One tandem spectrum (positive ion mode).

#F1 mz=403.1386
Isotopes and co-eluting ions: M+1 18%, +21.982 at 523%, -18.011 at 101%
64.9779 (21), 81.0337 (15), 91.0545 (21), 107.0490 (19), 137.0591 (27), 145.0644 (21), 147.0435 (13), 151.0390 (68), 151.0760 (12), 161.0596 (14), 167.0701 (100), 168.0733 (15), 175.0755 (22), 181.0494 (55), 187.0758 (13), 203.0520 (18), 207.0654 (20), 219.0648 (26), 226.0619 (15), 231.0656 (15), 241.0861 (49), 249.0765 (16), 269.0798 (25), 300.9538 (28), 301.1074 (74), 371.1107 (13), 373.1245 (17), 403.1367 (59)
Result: Ion formula probably C21H23O8+. Retention time: 5.7 min. CE 40.
Assigned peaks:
- m/z 81.0337 C5H5O+
- m/z 91.0545 C7H7+
- m/z 107.0490 C7H7O+
- m/z 137.0591 C8H9O2+
- m/z 145.0644 C10H9O+
- m/z 147.0435 C9H7O2+
- m/z 151.0390 C8H7O3+
- m/z 151.0760 C9H11O2+
- m/z 161.0596 C10H9O2+
- m/z 167.0701 C9H11O3+
- m/z 175.0755 C11H11O2+
- m/z 181.0494 C9H9O4+
- m/z 187.0758 C12H11O2+
- m/z 207.0654 C11H11O4+
- m/z 219.0648 C12H11O4+
- m/z 231.0656 C13H11O4+
- m/z 241.0861 C15H13O3+
- m/z 249.0765 C13H13O5+
- m/z 301.1074 C17H17O5+
- m/z 403.1367 C21H23O8+ precursor

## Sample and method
Species: Triticum aestivum
Instrument: Thermo Q Exactive HF-X Orbitrap
Material: grain
Method: positive polarity, C18
Strain: Zhengmai 7698
Extract: 80% methanol
Sample metadata: cultivar: ZM7698; chromatography: Reversed phase; Thermo Hypersil GOLD C18 (100 x 2.1mm, 1.9um)
Study: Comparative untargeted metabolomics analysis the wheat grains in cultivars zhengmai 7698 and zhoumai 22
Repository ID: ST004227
